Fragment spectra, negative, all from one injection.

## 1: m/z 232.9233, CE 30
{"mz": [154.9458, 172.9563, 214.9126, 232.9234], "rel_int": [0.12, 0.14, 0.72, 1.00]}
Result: Reads as inorganic or metal-containing ion. Observed at 82 s.

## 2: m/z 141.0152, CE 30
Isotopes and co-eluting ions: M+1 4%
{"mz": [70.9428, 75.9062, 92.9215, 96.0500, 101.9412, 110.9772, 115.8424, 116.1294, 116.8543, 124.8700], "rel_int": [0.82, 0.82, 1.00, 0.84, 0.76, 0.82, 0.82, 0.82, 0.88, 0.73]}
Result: Reads as inorganic or metal-containing ion. Observed at 84 s.

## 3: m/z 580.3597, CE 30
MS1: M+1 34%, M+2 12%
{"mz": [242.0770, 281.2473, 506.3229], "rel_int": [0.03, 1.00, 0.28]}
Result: A weak lead: LPC 18:1, C26H52NO7P, [M+CH3COO]-. Observed at 84 s.
Assigned peaks: 281.2473 = C18H33O2- | 506.3229 = C25H49NO7P-

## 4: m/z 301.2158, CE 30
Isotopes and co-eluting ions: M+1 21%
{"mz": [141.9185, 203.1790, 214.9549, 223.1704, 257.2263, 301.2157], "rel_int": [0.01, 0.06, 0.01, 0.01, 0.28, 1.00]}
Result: Ion C20H29O2-, likely [M-H]- of C20H30O2; structure open. Observed at 85 s.
Assigned peaks: 203.1790 = C15H23- | 257.2263 = C19H29- | 301.2157 = precursor

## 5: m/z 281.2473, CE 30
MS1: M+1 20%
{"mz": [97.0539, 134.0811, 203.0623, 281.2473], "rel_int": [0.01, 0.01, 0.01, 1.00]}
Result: Ion formula probably C18H33O2-. Observed at 87 s.

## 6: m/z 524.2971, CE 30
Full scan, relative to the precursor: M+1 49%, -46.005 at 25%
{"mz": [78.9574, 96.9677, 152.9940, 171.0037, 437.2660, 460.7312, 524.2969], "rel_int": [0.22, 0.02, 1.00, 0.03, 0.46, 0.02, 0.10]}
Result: Ion formula probably C24H47NO9P-. This ion alone may not settle the call. Observed at 87 s.
Assigned peaks: 152.9940 = C3H6O5P- | 437.2660 = C21H42O7P- | 524.2969 = precursor

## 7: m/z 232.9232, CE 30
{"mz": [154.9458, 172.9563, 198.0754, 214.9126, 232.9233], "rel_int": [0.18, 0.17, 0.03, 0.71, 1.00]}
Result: Reads as inorganic or metal-containing ion. Observed at 88 s.

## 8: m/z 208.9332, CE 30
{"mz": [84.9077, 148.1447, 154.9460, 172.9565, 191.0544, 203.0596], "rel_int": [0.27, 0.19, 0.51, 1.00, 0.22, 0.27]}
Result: Reads as inorganic or metal-containing ion. Observed at 88 s.

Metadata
Species: Homo sapiens
Instrument: Thermo Q Exactive Plus Orbitrap
Material: jejunum lumen supernatant
Time: time point 16
Method: CSH, negative mode
Sample metadata: factor: Time point 16
Data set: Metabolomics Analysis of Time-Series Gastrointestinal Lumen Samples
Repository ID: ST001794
